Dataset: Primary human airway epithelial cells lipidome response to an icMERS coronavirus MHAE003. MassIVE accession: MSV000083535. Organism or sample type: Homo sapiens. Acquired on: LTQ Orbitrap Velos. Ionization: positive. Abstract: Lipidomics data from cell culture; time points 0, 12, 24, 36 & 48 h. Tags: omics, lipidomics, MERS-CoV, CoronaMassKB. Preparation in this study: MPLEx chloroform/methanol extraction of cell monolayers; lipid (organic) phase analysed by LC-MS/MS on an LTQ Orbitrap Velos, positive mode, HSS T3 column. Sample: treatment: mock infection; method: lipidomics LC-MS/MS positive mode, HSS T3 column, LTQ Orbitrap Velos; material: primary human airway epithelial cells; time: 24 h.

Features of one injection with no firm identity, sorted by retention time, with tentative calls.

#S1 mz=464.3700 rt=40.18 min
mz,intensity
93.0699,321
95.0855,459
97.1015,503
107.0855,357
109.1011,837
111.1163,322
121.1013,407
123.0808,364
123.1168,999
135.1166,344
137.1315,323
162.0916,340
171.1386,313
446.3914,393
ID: By mass alone: 171.1386 C10H19O2+, 135.1166 C10H15+, 123.1168 C9H15+, 121.1013 C9H13+, 111.1163 C8H15+, 109.1011 C8H13+, 107.0855 C8H11+, 97.1015 C7H13+, 95.0855 C7H11+, 93.0699 C7H9+. Ranked ion formulas (unconfirmed): C28H50NO4+ (82% of fragment height). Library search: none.

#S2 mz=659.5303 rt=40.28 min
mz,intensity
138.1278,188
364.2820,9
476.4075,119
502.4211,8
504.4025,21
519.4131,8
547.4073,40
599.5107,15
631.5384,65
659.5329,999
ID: Reads as inorganic or metal-containing ion. This scan alone may not settle the call.

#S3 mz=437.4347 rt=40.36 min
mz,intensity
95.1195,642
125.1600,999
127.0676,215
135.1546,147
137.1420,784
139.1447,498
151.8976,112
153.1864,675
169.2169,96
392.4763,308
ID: Ion formula C29H57O2+; adduct and structure open. This scan alone may not settle the call. Much of the strong signal is not assigned to this ion.

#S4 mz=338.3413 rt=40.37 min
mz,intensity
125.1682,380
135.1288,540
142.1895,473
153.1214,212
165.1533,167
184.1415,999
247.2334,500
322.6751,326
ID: Ion formula C22H44NO+; adduct and structure open. This scan alone may not settle the call. Much of the strong signal is not assigned to this ion.

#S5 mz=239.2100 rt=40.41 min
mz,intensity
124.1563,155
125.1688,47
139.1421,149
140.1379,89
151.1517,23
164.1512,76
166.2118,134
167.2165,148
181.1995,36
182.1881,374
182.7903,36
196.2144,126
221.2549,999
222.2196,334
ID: Ion formula C14H27N2O+; adduct and structure open. This scan alone may not settle the call. Much of the strong signal is not assigned to this ion.

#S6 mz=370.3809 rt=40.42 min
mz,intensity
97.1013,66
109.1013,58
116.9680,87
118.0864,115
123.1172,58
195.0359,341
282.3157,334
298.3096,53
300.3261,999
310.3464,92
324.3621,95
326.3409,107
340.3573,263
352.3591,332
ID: By mass alone: 123.1172 C9H15+, 118.0864 C5H12NO2+, 109.1013 C8H13+, 97.1013 C7H13+. No formula scored well. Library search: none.

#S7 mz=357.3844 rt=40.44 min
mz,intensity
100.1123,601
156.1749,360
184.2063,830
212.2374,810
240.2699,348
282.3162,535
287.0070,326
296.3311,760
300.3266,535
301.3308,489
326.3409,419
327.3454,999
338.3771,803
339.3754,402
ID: Precursor loses H2O to 339.3754. By mass alone: 156.1749 C10H22N+, 100.1123 C6H14N+. No formula scored well. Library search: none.

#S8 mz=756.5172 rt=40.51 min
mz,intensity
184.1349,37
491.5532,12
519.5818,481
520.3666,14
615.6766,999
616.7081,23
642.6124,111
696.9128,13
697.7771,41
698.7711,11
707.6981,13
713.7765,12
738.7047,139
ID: Ion formula C41H75NO9P+; adduct and structure open. This scan alone may not settle the call. Much of the strong signal is not assigned to this ion.

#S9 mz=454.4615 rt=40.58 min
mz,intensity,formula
95.0858,35,C7H11+
97.1011,23,C7H13+
109.1015,35,C8H13+
123.1169,35,C9H15+
140.1437,29,C9H18N+
143.1180,145,
155.1428,25,C10H19O+
183.1748,21,C12H23O+
211.2057,95,C14H27O+
239.2372,205,C16H31O+
267.2686,112,C18H35O+
436.4152,34,
436.4871,62,
454.4630,999,precursor
ID: Best ion formula, uncertain: C29H60NO2+. This scan alone may not settle the call.

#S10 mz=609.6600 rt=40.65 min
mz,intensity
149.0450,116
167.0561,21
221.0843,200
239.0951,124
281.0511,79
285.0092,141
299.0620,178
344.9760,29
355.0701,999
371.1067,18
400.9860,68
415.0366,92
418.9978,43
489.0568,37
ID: Reads as siloxane background ion.

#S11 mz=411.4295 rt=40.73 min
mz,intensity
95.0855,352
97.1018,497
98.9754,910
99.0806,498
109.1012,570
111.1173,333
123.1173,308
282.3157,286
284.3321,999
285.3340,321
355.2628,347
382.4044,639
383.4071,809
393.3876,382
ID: By mass alone: 123.1173 C9H15+, 111.1173 C8H15+, 109.1012 C8H13+, 97.1018 C7H13+, 95.0855 C7H11+. No formula scored well. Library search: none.

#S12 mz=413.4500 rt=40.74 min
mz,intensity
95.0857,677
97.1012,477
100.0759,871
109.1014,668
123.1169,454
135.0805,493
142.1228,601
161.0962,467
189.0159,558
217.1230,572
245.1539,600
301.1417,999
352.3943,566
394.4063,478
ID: By mass alone: 123.1169 C9H15+, 109.1014 C8H13+, 97.1012 C7H13+, 95.0857 C7H11+. No formula scored well. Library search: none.

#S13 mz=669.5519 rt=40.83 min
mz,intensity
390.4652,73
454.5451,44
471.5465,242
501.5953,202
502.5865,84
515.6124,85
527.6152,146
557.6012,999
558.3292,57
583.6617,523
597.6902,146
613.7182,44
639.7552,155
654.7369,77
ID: Reads as inorganic or metal-containing ion. This scan alone may not settle the call.

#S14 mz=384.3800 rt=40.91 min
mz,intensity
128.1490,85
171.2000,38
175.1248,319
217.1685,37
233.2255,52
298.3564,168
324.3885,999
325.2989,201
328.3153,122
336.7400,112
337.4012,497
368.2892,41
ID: Best ion formula, uncertain: C24H50NO2+. This scan alone may not settle the call. Much of the strong signal is not assigned to this ion.

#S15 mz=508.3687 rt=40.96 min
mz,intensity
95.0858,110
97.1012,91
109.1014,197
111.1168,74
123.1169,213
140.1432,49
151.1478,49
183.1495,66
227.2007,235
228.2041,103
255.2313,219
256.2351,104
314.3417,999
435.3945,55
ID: By mass alone: 123.1169 C9H15+, 111.1168 C8H15+, 109.1014 C8H13+, 97.1012 C7H13+, 95.0858 C7H11+. No formula scored well. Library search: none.

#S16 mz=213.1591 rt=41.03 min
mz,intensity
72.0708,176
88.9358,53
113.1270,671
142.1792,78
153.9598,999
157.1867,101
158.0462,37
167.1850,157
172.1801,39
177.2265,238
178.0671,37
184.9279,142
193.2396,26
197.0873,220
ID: Ion formula C11H21N2O2+; adduct and structure open. This scan alone may not settle the call. Much of the strong signal is not assigned to this ion.

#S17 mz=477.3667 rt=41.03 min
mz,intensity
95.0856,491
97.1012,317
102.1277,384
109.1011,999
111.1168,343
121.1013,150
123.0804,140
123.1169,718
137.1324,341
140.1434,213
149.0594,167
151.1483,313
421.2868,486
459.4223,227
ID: By mass alone: 151.1483 C11H19+, 140.1434 C9H18N+, 137.1324 C10H17+, 123.1169 C9H15+, 121.1013 C9H13+, 111.1168 C8H15+, 109.1011 C8H13+, 102.1277 C6H16N+, 97.1012 C7H13+, 95.0856 C7H11+. Ranked ion formulas (unconfirmed): C28H49N2O4+ (89% of fragment height). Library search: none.

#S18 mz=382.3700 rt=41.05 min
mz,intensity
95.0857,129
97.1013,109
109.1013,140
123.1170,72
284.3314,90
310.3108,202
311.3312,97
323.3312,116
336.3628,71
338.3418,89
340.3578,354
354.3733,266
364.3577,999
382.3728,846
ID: By mass alone: 123.1170 C9H15+, 109.1013 C8H13+, 97.1013 C7H13+, 95.0857 C7H11+. No formula scored well. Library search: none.

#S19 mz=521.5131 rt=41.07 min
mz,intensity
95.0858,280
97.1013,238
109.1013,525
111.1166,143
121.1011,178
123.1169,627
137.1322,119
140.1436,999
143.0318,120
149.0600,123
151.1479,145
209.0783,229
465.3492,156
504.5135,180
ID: By mass alone: 151.1479 C11H19+, 140.1436 C9H18N+, 137.1322 C10H17+, 123.1169 C9H15+, 121.1011 C9H13+, 111.1166 C8H15+, 109.1013 C8H13+, 97.1013 C7H13+, 95.0858 C7H11+. No formula scored well. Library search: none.

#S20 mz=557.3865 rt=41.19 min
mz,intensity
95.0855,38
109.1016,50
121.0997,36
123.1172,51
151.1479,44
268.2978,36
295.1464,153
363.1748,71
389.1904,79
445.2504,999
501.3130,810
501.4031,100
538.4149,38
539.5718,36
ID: By mass alone: 123.1172 C9H15+, 109.1016 C8H13+. No formula scored well. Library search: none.

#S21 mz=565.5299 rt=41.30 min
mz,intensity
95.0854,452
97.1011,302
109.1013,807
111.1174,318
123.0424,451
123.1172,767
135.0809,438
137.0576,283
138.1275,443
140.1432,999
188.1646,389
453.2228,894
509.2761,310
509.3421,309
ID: By mass alone: 140.1432 C9H18N+, 138.1275 C9H16N+, 123.1172 C9H15+, 111.1174 C8H15+, 109.1013 C8H13+, 97.1011 C7H13+, 95.0854 C7H11+. No formula scored well. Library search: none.

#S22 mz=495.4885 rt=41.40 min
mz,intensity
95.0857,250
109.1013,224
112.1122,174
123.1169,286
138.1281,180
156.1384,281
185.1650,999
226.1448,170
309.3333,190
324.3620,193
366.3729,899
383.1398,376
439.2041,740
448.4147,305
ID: By mass alone: 138.1281 C9H16N+, 123.1169 C9H15+, 112.1122 C7H14N+, 109.1013 C8H13+, 95.0857 C7H11+. No formula scored well. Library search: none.

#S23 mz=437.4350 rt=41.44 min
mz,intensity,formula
95.0857,469,C7H11+
97.1013,685,C7H13+
109.1013,999,C8H13+
111.1170,732,C8H15+
123.1170,698,C9H15+
125.1326,298,C9H17+
127.1119,119,C8H15O+
137.1325,448,C10H17+
149.1326,159,C11H17+
151.1482,549,C11H19+
165.1638,189,C12H21+
191.1795,187,C14H23+
193.1949,98,C14H25+
381.2919,532,
ID: Likely formula C29H56O2 ([M+H]+, ion C29H57O2+).

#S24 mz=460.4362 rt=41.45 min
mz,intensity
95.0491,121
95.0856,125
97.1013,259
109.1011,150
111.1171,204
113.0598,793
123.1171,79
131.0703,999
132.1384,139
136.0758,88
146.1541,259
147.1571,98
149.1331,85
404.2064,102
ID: Ranked ion formulas (unconfirmed): C27H58NO4+ (88% of fragment height). If C27H58NO4+: peaks explained: 149.1331 C11H17+, 131.0703 C6H11O3+, 123.1171 C9H15+, 113.0598 C6H9O2+, 111.1171 C8H15+, 109.1011 C8H13+, 97.1013 C7H13+, 95.0856 C7H11+, 95.0491 C6H7O+. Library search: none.

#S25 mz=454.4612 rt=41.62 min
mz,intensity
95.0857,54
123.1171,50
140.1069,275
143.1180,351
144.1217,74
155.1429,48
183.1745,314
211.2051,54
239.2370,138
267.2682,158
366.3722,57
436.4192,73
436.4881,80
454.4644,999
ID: By mass alone: 123.1171 C9H15+, 95.0857 C7H11+. No formula scored well. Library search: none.

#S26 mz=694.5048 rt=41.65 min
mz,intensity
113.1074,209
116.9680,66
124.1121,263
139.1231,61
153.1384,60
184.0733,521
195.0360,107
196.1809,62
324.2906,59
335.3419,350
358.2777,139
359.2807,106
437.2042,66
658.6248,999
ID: By mass alone: 153.1384 C9H17N2+, 139.1231 C8H15N2+, 124.1121 C8H14N+, 113.1074 C6H13N2+. No formula scored well. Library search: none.

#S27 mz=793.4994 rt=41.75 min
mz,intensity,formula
311.3314,11,
337.3808,37,
359.3835,51,
385.4041,17,
431.3545,162,C28H47O3+
439.3675,13,
455.3963,13,
457.3708,999,C30H49O3+
458.0754,56,
459.4344,15,
483.3858,298,C32H51O3+
775.7576,95,
ID: Best ion formula, uncertain: C42H75NaO10P+.

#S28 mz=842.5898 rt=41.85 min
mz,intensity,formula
146.9821,53,
184.0735,999,C5H15NO4P+
207.9973,38,
227.2012,32,
259.1693,242,C17H23O2+
260.1728,132,
461.2028,45,
462.2053,74,
479.2180,72,
480.2200,58,
487.2241,54,
505.2305,57,
506.2318,65,
657.5773,40,
ID: Likely formula C46H84NO10P ([M+H]+, ion C46H85NO10P+).

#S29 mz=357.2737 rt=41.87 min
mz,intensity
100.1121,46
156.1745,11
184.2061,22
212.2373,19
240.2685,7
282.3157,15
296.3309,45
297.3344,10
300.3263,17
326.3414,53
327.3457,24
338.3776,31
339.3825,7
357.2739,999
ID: By mass alone: 156.1745 C10H22N+, 100.1121 C6H14N+. No formula scored well. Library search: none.
